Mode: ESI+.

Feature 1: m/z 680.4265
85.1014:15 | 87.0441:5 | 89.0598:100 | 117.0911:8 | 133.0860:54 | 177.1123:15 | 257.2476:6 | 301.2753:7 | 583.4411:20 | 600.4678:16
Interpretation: Tentatively CCCCCCCCCCCCOCCOCCOCCOCCOCCOCCOCCOCCOCCOS(=O)(=O)O or a related isomer (C30H62O13S, [M+NH4]+). RT 6.0 min.
Chance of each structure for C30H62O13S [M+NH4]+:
  CCCCCCCCCCCCOCCOCCOCCOCCOCCOCCOCCOCCOCCOS(=O)(=O)O 58%
  none of these 42%
Annotated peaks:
  85.1014: C6H13+
  87.0441: C4H7O2+
  89.0598: C4H9O2+
  117.0911: C6H13O2+
  133.0860: C6H13O3+
  177.1123: C8H17O4+
  257.2476: C16H33O2+
  301.2753: C18H37O3+
  583.4411: C30H63O10+

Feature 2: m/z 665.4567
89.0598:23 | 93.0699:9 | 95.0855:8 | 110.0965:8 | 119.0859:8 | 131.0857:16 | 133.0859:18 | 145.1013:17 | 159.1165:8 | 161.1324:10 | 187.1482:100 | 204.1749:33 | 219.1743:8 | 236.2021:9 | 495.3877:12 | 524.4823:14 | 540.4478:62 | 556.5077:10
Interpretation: Low-mass fragments fit 119.0859 C9H11+, 89.0598 C4H9O2+. RT 6.1 min.

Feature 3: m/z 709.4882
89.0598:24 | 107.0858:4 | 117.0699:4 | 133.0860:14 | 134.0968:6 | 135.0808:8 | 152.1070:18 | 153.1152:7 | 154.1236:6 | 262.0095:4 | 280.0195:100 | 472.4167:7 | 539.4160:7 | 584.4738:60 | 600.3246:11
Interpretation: Low-mass fragments fit 134.0968 C9H12N+, 89.0598 C4H9O2+. RT 6.1 min.

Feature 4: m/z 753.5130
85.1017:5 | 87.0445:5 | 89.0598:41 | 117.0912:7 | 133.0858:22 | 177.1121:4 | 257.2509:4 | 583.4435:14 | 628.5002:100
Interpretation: Low-mass fragments fit 89.0598 C4H9O2+, 85.1017 C6H13+. RT 6.1 min.

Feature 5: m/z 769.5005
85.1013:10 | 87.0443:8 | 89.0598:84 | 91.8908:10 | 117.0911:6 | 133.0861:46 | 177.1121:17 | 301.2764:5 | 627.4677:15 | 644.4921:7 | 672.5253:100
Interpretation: Low-mass fragments fit 89.0598 C4H9O2+, 87.0443 C4H7O2+, 85.1013 C6H13+. RT 6.1 min.

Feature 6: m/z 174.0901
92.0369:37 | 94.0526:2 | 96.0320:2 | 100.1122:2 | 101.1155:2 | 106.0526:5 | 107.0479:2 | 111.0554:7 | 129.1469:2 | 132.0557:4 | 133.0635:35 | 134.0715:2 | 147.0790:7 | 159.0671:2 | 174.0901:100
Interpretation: Mass differences fit HCN to 147.0790. Low-mass fragments fit 100.1122 C6H14N+. RT 6.1 min.

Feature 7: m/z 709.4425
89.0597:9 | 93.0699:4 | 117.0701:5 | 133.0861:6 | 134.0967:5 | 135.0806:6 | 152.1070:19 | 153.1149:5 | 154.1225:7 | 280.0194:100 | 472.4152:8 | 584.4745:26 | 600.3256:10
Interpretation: Low-mass fragments fit 134.0967 C9H12N+, 117.0701 C9H9+, 89.0597 C4H9O2+. RT 6.2 min.

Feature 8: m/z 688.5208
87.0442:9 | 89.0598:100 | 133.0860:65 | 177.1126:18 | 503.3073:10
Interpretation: C34H74NO12+; most likely C34H70O12 as [M+NH4]+. No structure assigned. RT 6.2 min.
Chance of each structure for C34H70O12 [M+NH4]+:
  CCCCCCCCCCCCOCCOCCOCCOCCOCCOCCOCCOCCOCCOCCOCCO 36%
  CCCCCCCCCCC(C)OCCOCCOCCOCCOCCOCCOCCOCCOCCOCCOCCO (in silico) 4%
  none of these 60%
Annotated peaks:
  87.0442: C4H7O2+
  89.0598: C4H9O2+
  133.0860: C6H13O3+
  177.1126: C8H17O4+
  503.3073: C22H47O12+

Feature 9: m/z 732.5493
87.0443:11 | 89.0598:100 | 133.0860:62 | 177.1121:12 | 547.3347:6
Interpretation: Tentatively CCCCCCCCCCCCOCCOCCOCCOCCOCCOCCOCCOCCOCCOCCOCCOCCO or a related isomer (C36H74O13, [M+NH4]+). RT 6.2 min.
Chance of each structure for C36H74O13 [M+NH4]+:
  CCCCCCCCCCCCOCCOCCOCCOCCOCCOCCOCCOCCOCCOCCOCCOCCO 58%
  CCCCCCCCCCCCC(O)COCCOCCOCCOCCOCCOCCOCCOCCOCCOCCOCCO 3%
  none of these 39%
Annotated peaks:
  87.0443: C4H7O2+
  89.0598: C4H9O2+
  133.0860: C6H13O3+
  177.1121: C8H17O4+
  547.3347: C24H51O13+

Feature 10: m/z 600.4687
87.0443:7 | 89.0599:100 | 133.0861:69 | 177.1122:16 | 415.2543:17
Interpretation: [M+NH4]+ of C30H62O10; probably Polidocanol, CCCCCCCCCCCCOCCOCCOCCOCCOCCOCCOCCOCCOCCO or a near isomer. RT 6.3 min.
Chance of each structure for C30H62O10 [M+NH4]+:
  Polidocanol, CCCCCCCCCCCCOCCOCCOCCOCCOCCOCCOCCOCCOCCO 86%
  none of these 14%
Annotated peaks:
  87.0443: C4H7O2+
  89.0599: C4H9O2+
  133.0861: C6H13O3+
  177.1122: C8H17O4+
  415.2543: C18H39O10+

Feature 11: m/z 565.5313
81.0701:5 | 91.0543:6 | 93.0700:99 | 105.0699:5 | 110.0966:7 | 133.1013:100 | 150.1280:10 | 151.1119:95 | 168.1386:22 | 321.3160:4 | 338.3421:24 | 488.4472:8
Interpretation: Low-mass fragments fit 150.1280 C10H16N+, 110.0966 C7H12N+, 93.0700 C7H9+. Formula candidates: C35H69N2O3+, score 0.28. RT 6.3 min.

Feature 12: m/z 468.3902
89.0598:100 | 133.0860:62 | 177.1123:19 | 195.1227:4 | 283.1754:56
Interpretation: C24H54NO7+; most likely C24H50O7 as [M+NH4]+. No structure assigned. RT 6.3 min.
Chance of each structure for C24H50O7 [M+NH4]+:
  Hexaethylene glycol monododecyl ether, CCCCCCCCCCCCOCCOCCOCCOCCOCCOCCO 14%
  CCCCCCCCCCC(C)OCCOCCOCCOCCOCCOCCO (in silico) 10%
  CC(C)CC(C)CC(CC(C)C)OCCOCCOCCOCCOCCOCCO 5%
  none of these 71%
Annotated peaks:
  195.1227: C8H19O5+
  283.1754: C12H27O7+

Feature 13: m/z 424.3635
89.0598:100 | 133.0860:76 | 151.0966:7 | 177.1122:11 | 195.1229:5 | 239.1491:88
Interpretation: [M+NH4]+ of C22H46O6; probably Laureth-5, CCCCCCCCCCCCOCCOCCOCCOCCOCCO or a near isomer. RT 6.3 min.
Chance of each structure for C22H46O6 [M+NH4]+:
  Laureth-5, CCCCCCCCCCCCOCCOCCOCCOCCOCCO 49%
  CCCCCCCCCCC(C)OCCOCCOCCOCCOCCO 17%
  CCCCCCCCCC(CC)OCCOCCOCCOCCOCCO 9%
  CCCCCCCC(CCCC)OCCOCCOCCOCCOCCO 4%
  none of these 21%
Annotated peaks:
  151.0966: C6H15O4+
  195.1229: C8H19O5+
  239.1491: C10H23O6+

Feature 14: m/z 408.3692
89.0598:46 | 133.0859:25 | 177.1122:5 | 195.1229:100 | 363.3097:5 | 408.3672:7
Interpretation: C22H50NO5+; most likely C22H46O5 as [M+NH4]+. No structure assigned. RT 6.3 min.
Chance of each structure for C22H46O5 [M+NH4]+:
  2-[2-[2-(2-tetradecoxyethoxy)ethoxy]ethoxy]ethanol, CCCCCCCCCCCCCCOCCOCCOCCOCCO 30%
  CCCCCCCCCCCCC(C)OCCOCCOCCOCCO (in silico) 3%
  none of these 67%
Annotated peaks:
  195.1229: C8H19O5+
  363.3097: C20H43O5+
  408.3672: precursor

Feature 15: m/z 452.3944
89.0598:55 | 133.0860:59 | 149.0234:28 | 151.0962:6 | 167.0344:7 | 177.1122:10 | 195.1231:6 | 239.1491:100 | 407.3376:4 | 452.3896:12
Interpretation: [M+NH4]+ of C24H50O6; probably CCCCCCCCCCCCCCOCCOCCOCCOCCOCCO or a near isomer. RT 6.3 min.
Chance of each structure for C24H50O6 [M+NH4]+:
  CCCCCCCCCCCCCCOCCOCCOCCOCCOCCO 73%
  none of these 27%
Annotated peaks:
  151.0962: C6H15O4+
  195.1231: C8H19O5+
  239.1491: C10H23O6+
  407.3376: C22H47O6+

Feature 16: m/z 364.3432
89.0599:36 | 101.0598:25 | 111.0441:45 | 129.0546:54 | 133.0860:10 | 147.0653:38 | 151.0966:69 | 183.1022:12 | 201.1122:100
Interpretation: Ion formula probably C20H46NO4+. RT 6.3 min.

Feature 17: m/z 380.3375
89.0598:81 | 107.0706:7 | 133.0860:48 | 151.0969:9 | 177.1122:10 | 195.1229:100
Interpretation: Tentatively 3,6,9,12-Tetraoxatetracosan-1-ol, CCCCCCCCCCCCOCCOCCOCCOCCO or a related isomer (C20H42O5, [M+NH4]+). Class: Organooxygen compounds. RT 6.3 min.
Chance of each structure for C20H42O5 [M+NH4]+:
  3,6,9,12-Tetraoxatetracosan-1-ol, CCCCCCCCCCCCOCCOCCOCCOCCO 69%
  2-[2-[2-(2-dodecan-2-yloxyethoxy)ethoxy]ethoxy]ethanol, CCCCCCCCCCC(C)OCCOCCOCCOCCO 9%
  2-[2-[2-(2-dodecan-3-yloxyethoxy)ethoxy]ethoxy]ethanol, CCCCCCCCCC(CC)OCCOCCOCCOCCO 6%
  none of these 16%
Annotated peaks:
  107.0706: C4H11O3+
  151.0969: C6H15O4+
  195.1229: C8H19O5+

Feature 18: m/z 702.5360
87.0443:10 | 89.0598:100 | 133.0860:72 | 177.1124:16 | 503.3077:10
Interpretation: Ion formula probably C35H76NO12+. RT 6.4 min.
Chance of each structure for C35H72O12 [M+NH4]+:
  CCCCCCCCCCCCCOCCOCCOCCOCCOCCOCCOCCOCCOCCOCCOCCO 41%
  none of these 59%
Annotated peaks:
  87.0443: C4H7O2+
  89.0598: C4H9O2+
  133.0860: C6H13O3+
  177.1124: C8H17O4+
  503.3077: C22H47O12+

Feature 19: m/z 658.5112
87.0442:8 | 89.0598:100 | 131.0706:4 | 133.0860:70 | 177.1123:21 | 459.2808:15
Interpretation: C33H72NO11+; most likely C33H68O11 as [M+NH4]+. No structure assigned. RT 6.4 min.
Chance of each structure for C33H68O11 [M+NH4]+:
  C13-Alcohol-10-ethoxylate, CCCCCCCCCCCCCOCCOCCOCCOCCOCCOCCOCCOCCOCCOCCO 23%
  CCCCCCCCCCCC(C)OCCOCCOCCOCCOCCOCCOCCOCCOCCOCCO 20%
  CC(C)CCCCCCCCCCOCCOCCOCCOCCOCCOCCOCCOCCOCCOCCO 5%
  none of these 52%
Annotated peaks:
  87.0442: C4H7O2+
  89.0598: C4H9O2+
  131.0706: C6H11O3+
  133.0860: C6H13O3+
  177.1123: C8H17O4+
  459.2808: C20H43O11+

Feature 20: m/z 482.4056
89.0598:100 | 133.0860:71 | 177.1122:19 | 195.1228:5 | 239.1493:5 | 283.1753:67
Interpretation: C25H56NO7+; most likely C25H52O7 as [M+NH4]+. No structure assigned. RT 6.4 min.
Chance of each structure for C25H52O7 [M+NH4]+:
  CCCCCCCCCCCCCOCCOCCOCCOCCOCCOCCO 13%
  CCCCCCCCCCCC(C)OCCOCCOCCOCCOCCOCCO (in silico) 7%
  none of these 80%
Annotated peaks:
  195.1228: C8H19O5+
  239.1493: C10H23O6+
  283.1753: C12H27O7+

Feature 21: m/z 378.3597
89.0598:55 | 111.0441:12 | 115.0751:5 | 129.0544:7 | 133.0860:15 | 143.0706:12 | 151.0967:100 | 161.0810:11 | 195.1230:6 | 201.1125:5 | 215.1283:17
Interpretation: C21H48NO4+; most likely C21H44O4 as [M+NH4]+. No structure assigned. A better scan would help confirm this. RT 6.5 min.
Chance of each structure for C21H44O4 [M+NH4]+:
  2-[2-(2-pentadecoxyethoxy)ethoxy]ethanol, CCCCCCCCCCCCCCCOCCOCCOCCO 22%
  none of these 78%
Annotated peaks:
  115.0751: C6H11O2+
  151.0967: C6H15O4+

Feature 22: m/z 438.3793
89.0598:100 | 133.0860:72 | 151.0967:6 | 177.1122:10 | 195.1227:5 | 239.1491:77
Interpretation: C23H52NO6+; most likely C23H48O6 as [M+NH4]+. No structure assigned. Class: Organooxygen compounds. RT 6.5 min.
Chance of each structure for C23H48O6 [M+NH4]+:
  2-[2-[2-[2-(2-tridecoxyethoxy)ethoxy]ethoxy]ethoxy]ethanol, CCCCCCCCCCCCCOCCOCCOCCOCCOCCO 20%
  CCCCCCCCCCCC(C)OCCOCCOCCOCCOCCO (in silico) 11%
  none of these 69%
Annotated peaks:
  151.0967: C6H15O4+
  195.1227: C8H19O5+
  239.1491: C10H23O6+

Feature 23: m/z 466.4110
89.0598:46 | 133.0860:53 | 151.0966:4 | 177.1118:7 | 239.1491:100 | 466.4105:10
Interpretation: C25H56NO6+; most likely C25H52O6 as [M+NH4]+. No structure assigned. RT 6.5 min.
Chance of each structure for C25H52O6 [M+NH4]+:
  CCCCCCCCCCCCCCCOCCOCCOCCOCCOCCO 29%
  CCCCCCCCCCCCCC(C)OCCOCCOCCOCCOCCO (in silico) 6%
  none of these 65%
Annotated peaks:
  151.0966: C6H15O4+
  239.1491: C10H23O6+
  466.4105: precursor

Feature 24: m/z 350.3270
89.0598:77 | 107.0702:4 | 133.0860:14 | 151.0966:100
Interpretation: [M+NH4]+ of C19H40O4; probably 2-[2-(2-tridecoxyethoxy)ethoxy]ethanol, CCCCCCCCCCCCCOCCOCCOCCO or a near isomer. RT 6.5 min.
Chance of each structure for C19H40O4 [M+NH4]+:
  2-[2-(2-tridecoxyethoxy)ethoxy]ethanol, CCCCCCCCCCCCCOCCOCCOCCO 73%
  none of these 27%
Annotated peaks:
  107.0702: C4H11O3+
  151.0966: C6H15O4+

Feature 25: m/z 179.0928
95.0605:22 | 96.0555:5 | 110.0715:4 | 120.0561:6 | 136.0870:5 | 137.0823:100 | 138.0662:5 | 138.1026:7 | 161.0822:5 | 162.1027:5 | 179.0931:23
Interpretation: C8H11N4O+; most likely C8H10N4O as [M+H]+. No structure assigned. RT 6.5 min.
Chance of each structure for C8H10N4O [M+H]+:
  CC(=O)Nc1c(C#N)c(C)nn1C (in silico) 11%
  none of these 89%
Annotated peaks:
  95.0605: C5H7N2+
  96.0555: C4H6N3+
  110.0715: C5H8N3+
  120.0561: C6H6N3+
  136.0870: C7H10N3+
  137.0823: C6H9N4+
  138.0662: C6H8N3O+
  161.0822: C8H9N4+
  179.0931: precursor

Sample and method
Mass spectrometer: Q Exactive
Study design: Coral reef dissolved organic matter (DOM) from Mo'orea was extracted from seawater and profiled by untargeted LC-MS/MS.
Sample: run type: blank; method: Q Exactive LC-MS/MS, PPL extract
Project: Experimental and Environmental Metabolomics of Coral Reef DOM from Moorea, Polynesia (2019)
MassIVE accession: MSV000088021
